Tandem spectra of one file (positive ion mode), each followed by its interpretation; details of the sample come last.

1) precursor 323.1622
182.0831 <999> C9H12NO3+; 164.0727 <459> C9H10NO2+; 124.0759 <172> C7H10NO+; 136.0769 <145> C8H10NO+; 165.0758 <114>; 183.0878 <97>; 321.1503 <72>; 321.1745 <58>; 114.0664 <42>; 236.1814 <41>; 321.2089 <40>; 287.1383 <39>; 276.1198 <34>; 123.0441 <34>.
-> Best ion formula, uncertain: C16H23N2O5+. Confidence 0.51. Retention 2.8 min.

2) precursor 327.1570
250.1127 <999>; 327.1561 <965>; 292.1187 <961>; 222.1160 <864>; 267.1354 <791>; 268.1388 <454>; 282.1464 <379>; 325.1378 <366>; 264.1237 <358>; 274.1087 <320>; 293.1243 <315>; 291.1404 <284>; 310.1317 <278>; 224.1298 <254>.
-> Composition C15H23N2O6+; not identified further. This scan alone may not settle the call. Retention 2.7 min.

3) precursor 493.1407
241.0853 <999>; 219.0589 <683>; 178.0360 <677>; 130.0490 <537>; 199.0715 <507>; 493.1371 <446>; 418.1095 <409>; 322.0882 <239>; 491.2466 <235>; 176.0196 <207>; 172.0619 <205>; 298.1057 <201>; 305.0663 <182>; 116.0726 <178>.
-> Mass differences fit C2H5NO2 to 418.1095. Retention 2.7 min.

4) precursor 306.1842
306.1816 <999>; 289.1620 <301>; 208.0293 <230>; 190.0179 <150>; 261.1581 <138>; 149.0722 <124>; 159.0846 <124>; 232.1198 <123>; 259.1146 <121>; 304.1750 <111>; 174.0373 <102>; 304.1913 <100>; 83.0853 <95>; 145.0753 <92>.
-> Low-mass fragments fit 83.0853 C6H11+. Retention 2.8 min.

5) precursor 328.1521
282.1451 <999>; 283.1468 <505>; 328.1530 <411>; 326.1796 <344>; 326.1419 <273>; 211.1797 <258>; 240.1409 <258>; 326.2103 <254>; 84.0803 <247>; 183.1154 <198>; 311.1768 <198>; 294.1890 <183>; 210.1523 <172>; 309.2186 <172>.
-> Mass differences fit CH2O2 to 282.1451. Low-mass fragments fit 84.0803 C5H10N+. Often a marker: 84.0803 (lysine or pipecolate immonium); isomers are possible. Retention 2.6 min.

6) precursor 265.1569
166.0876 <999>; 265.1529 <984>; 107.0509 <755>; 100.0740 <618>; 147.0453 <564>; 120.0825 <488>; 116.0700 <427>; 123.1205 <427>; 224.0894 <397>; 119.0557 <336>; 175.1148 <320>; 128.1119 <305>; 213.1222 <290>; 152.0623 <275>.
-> Low-mass fragments fit 116.0700 C5H10NO2+. Retention 2.8 min.

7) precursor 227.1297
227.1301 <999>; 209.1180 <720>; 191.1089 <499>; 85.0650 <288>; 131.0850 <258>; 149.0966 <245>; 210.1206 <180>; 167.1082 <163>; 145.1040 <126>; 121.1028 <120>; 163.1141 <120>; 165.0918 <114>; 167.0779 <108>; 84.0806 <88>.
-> Mass differences fit 2 H2O to 191.1089, C2H4O2 to 167.1082, CH2O2 + H2O to 163.1141. Low-mass fragments fit 121.1028 C9H13+, 84.0806 C5H10N+. Retention 2.5 min.

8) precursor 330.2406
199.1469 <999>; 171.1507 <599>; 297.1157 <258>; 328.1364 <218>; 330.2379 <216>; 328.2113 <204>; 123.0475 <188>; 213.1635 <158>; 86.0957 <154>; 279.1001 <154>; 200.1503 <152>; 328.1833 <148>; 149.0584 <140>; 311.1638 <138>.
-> Composition C16H32N3O4+; not identified further. This scan alone may not settle the call. Retention 2.5 min.

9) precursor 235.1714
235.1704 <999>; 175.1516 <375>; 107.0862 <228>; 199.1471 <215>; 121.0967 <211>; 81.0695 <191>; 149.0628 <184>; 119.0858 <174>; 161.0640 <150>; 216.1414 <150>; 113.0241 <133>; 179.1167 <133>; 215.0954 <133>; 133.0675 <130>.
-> Mass differences fit C2H4O2 to 175.1516. Low-mass fragments fit 119.0858 C9H11+, 107.0862 C8H11+. Retention 2.6 min.

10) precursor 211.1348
211.1354 <999> precursor; 193.1250 <363>; 133.1031 <295> C10H13+ (loss of C2H6O3); 151.1128 <243> C10H15O+ (loss of C2H4O2); 91.0551 <88> C7H7+; 105.0711 <79> C8H9+; 152.1188 <62>; 134.1064 <58>; 175.1194 <58>; 147.1155 <49>; 121.9617 <47>; 165.1268 <46> C11H17O+ (loss of CH2O2); 185.0688 <45>; 123.0599 <36>.
-> Ion C12H19O3+, likely [M+H]+ of C12H18O3; structure open. Confidence 0.85. Retention 2.5 min.
Structure candidates for C12H18O3 [M+H]+, most likely first: Jasmonic acid, CCC=CCC1C(=O)CCC1CC(=O)O, p=0.34; none of these, p=0.66

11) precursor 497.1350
350.1035 <999> C12H20N3O7S+; 275.0720 <646>; 130.0512 <373> C5H8NO3+; 189.0343 <274>; 148.0407 <262> C8H6NO2+; 179.0508 <174>; 422.1031 <168> C18H20N3O7S+ (loss of C2H5NO2); 172.0624 <143> C7H10NO4+; 247.0761 <133>; 351.1066 <122>; 76.0209 <105> C2H6NS+; 453.1448 <101> C19H25N4O7S+ (loss of CO2); 270.1314 <100>; 282.0924 <69>.
-> Ion C20H25N4O9S+, likely [M+H]+ of C20H24N4O9S; structure open. Class: Carboxylic acids and derivatives. Confidence 0.81. Retention 2.6 min.

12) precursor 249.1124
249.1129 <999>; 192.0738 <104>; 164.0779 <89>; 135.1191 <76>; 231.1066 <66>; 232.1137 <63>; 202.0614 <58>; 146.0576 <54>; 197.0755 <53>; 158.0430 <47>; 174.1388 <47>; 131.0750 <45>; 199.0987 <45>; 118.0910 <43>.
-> Composition C12H18NaO4+; not identified further. Another ion of the same compound would help confirm this. Retention 2.5 min.

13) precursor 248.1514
248.1516 <999> precursor; 118.0871 <761> C5H12NO2+; 202.1105 <190>; 230.1398 <148> C11H20NO4+ (loss of H2O); 133.1029 <80> C10H13+; 184.0974 <78> C9H14NO3+ (loss of C2H8O2); 142.0889 <48>; 103.0731 <46>; 134.1019 <42>; 119.0919 <41>; 177.0248 <38>; 103.0592 <38>; 124.0792 <35>; 128.0724 <35> C6H10NO2+.
-> Ion C11H22NO5+, likely [M+H]+ of C11H21NO5; structure open. This scan alone may not settle the call. Confidence 0.75. Retention 2.6 min.

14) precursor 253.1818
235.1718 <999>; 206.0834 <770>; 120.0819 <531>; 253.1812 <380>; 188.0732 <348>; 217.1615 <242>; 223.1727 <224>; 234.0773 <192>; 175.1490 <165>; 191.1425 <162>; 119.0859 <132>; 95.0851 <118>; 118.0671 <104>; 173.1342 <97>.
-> Mass differences fit H2O to 235.1718, CH2O to 223.1727, 2 H2O to 217.1615. Low-mass fragments fit 119.0859 C9H11+. Retention 2.6 min.

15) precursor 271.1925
235.1704 <999> C15H23O2+ (loss of 2 H2O); 223.1714 <798> C14H23O2+ (loss of CH4O2); 253.1838 <333>; 236.1737 <245>; 175.1503 <182> C13H19+ (loss of C2H8O4); 224.1761 <135>; 119.0857 <130> C9H11+; 133.1039 <118>; 217.1608 <113> C15H21O+ (loss of 3 H2O); 95.0849 <110> C7H11+; 254.1885 <82>; 241.1798 <79> C14H25O3+ (loss of CH2O); 107.0862 <74> C8H11+; 205.1619 <73>.
-> Ion C15H27O4+, likely [M+H]+ of C15H26O4; structure open. Confidence 0.81. Retention 2.6 min.

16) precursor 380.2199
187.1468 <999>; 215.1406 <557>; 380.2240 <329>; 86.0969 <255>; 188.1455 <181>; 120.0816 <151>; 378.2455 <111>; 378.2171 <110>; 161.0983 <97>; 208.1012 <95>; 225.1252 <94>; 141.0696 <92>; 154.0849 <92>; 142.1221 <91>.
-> Best ion formula, uncertain: C19H30N3O5+. This scan alone may not settle the call. Retention 2.8 min.

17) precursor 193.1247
133.1010 <999> C10H13+ (loss of C2H4O2); 193.1218 <648> precursor; 175.1152 <280>; 91.0546 <220> C7H7+; 149.0961 <166> C10H13O+ (loss of C2H4O); 133.0667 <159> C9H9O+ (loss of C3H8O); 106.0761 <145>; 175.1529 <142>; 173.0814 <138>; 163.0561 <131>; 161.0650 <128>; 172.0729 <120>; 96.0813 <117>; 140.0246 <117>.
-> Ion C12H17O2+, likely [M+H]+ of C12H16O2; structure open. This scan alone may not settle the call. Confidence 0.78. Retention 2.7 min.
Structure candidates for C12H16O2 [M+H]+, most likely first: Dimethylbenzylcarbinyl acetate, CC(=O)OC(C)(C)Cc1ccccc1, p=0.20; CC(=O)OC1CC2CC1C1CC=CC21, p=0.05; 8-tricyclo[5.2.1.02,6]dec-4-enyl acetate, CC(=O)OC1CC2CC1C1C=CCC21, p=0.03; none of these, p=0.72

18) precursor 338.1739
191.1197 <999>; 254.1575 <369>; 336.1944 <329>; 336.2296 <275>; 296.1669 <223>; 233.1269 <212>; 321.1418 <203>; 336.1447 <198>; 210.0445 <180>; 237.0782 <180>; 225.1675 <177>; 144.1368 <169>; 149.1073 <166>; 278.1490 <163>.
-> Best ion formula, uncertain: C16H24N3O5+. This scan alone may not settle the call. Retention 2.7 min.

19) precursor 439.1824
439.1850 <999> precursor; 206.1197 <145> C12H16NO2+; 277.1889 <35>; 437.1808 <33>; 425.2473 <27>; 276.2073 <26>; 149.0593 <24>; 130.0507 <24> C5H8NO3+; 437.2220 <23>; 354.1261 <22>; 86.0969 <21> C5H12N+; 107.0482 <20>; 166.0549 <20>; 223.0320 <19> C7H8N2NaO5+.
-> Ion C22H28N2NaO6+, likely [M+Na]+ of C22H28N2O6; structure open. Another ion of the same compound would help confirm this. Confidence 0.87. Retention 2.7 min.

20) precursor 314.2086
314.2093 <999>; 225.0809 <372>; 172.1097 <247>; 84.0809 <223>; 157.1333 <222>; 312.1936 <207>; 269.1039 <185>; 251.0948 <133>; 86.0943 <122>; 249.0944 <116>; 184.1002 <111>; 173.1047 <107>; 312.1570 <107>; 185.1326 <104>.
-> Best ion formula, uncertain: C15H28N3O4+. Another ion of the same compound would help confirm this. Retention 2.8 min.

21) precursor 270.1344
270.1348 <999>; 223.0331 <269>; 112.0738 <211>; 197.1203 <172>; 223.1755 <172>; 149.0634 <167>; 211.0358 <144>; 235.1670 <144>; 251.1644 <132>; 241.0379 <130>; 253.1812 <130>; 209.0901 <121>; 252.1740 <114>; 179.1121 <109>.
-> Best ion formula, uncertain: C11H21NNaO5+. Another ion of the same compound would help confirm this. Retention 2.7 min.

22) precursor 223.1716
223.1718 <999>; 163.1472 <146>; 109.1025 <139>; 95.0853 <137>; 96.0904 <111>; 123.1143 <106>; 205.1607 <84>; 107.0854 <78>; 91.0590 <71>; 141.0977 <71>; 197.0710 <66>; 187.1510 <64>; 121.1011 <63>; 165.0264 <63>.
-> Composition C14H23O2+; not identified further. This scan alone may not settle the call. Retention 2.6 min.

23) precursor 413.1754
250.1465 <999>; 236.1310 <843>; 253.1581 <756>; 123.0456 <430> C7H7O2+; 165.0574 <222> C6H13O3S+; 232.1350 <189> C14H18NO2+; 251.1500 <104>; 413.1772 <78> precursor; 188.1108 <69> C9H18NOS+; 204.1420 <68> C10H22NOS+; 202.1241 <63> C13H16NO+; 134.0629 <58> C5H12NOS+; 174.0935 <56> C11H12NO+; 190.1252 <56> C9H20NOS+.
-> Best ion formula, uncertain: C19H29N2O6S+. Confidence 0.53. Retention 2.7 min.

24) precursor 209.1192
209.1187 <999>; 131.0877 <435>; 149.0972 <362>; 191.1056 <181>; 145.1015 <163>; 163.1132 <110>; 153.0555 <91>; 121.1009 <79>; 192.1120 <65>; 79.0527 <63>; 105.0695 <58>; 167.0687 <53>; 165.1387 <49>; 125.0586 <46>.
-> Best ion formula, uncertain: C12H17O3+. This scan alone may not settle the call. Retention 2.5 min.

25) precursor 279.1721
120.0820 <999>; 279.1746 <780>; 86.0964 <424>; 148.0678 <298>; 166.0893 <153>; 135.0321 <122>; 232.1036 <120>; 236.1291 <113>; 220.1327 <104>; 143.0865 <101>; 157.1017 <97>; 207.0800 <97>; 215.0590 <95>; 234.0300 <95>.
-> Candidate ion formulas, none certain: C15H23N2O3+ (score 0.68, explains 51%). Top candidate: [M+H]+ of C15H22N2O3. Assuming C15H23N2O3+: assigned ions: 236.1291 C13H18NO3+, 220.1327 C13H18NO2+, 157.1017 C12H13+, 143.0865 C11H11+, 120.0820 C8H10N+, 86.0964 C5H12N+. Retention 2.7 min.

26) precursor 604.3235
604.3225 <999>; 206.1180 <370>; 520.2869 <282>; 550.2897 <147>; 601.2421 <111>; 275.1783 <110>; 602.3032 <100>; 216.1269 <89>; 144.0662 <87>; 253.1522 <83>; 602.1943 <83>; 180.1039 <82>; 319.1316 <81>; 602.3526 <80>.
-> Mass differences fit 3 H2O to 550.2897. Low-mass fragments fit 144.0662 C6H10NO3+. Retention 2.7 min.

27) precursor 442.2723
442.2734 <999> precursor; 206.1192 <573> C12H16NO2+; 440.1909 <225>; 207.1264 <124>; 440.2446 <124>; 439.1875 <108>; 425.2547 <91>; 276.2101 <79>; 205.1352 <76> C12H17N2O+; 277.1922 <76> C16H25N2O2+; 171.0809 <50> C12H11O+; 284.6867 <50>; 215.1033 <47> C9H15N2O4+; 294.2186 <46> C16H28N3O2+.
-> Ion C25H36N3O4+, likely [M+H]+ of C25H35N3O4; structure open. Class: Phenols. This scan alone may not settle the call. Confidence 0.82. Retention 2.7 min.
Structure candidates for C25H35N3O4 [M+H]+, most likely first: NCCCCN(CCCNC(=O)CCc1ccc(O)cc1)C(=O)CCc1ccc(O)cc1 (in silico), p=0.10; O=C(CCc1ccc(O)cc1)NCCCCNCCCNC(=O)CCc1ccc(O)cc1 (in silico), p=0.04; none of these, p=0.86

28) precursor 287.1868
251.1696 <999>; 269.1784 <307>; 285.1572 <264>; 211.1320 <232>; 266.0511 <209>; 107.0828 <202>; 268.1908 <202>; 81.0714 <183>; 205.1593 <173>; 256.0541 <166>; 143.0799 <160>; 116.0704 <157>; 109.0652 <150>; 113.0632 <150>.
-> Composition C15H27O5+; not identified further. This scan alone may not settle the call. Some main peaks are unassigned, so the spectrum may be mixed. Retention 2.7 min.

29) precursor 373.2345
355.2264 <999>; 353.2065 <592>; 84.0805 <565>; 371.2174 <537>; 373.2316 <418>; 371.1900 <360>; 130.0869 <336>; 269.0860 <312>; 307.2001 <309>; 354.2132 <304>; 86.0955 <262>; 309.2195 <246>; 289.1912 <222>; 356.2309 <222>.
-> Mass differences fit H2O to 355.2264, CH2O2 + H2O to 309.2195. Candidate ion formulas, none certain: C18H33N2O6+ (score 0.66, explains 75%). Top candidate: [M+H]+ of C18H32N2O6. Assuming C18H33N2O6+: fragments: 355.2264 C18H31N2O5+, 309.2195 C17H29N2O3+, 289.1912 C17H25N2O2+, 130.0869 C6H12NO2+, 86.0955 C5H12N+, 84.0805 C5H10N+. Retention 2.8 min.

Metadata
Organism: Mus musculus
Instrument: maXis
Preparation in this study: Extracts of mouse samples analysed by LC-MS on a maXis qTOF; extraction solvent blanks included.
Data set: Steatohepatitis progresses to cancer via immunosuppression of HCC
